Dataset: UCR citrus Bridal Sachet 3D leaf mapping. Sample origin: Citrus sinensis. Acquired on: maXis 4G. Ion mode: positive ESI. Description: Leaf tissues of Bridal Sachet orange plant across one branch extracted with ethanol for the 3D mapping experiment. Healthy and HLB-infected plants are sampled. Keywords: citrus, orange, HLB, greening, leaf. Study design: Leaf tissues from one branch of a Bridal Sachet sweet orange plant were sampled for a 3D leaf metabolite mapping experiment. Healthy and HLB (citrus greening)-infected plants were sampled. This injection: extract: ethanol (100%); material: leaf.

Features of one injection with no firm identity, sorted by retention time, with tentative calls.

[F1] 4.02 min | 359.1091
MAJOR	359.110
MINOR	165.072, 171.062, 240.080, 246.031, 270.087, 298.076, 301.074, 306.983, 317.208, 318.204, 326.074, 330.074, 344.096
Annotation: The ion is C19H19O7+. This scan alone may not settle the call.

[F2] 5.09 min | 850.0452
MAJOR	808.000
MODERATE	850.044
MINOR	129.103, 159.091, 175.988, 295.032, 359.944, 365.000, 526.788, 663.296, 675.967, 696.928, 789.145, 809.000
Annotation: Mass differences fit C3H6 to 808.000. Low-mass fragments fit 129.103 C6H13N2O+.

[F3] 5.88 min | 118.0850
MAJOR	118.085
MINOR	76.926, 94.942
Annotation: Tentative composition C5H12NO2+. This scan alone may not settle the call.
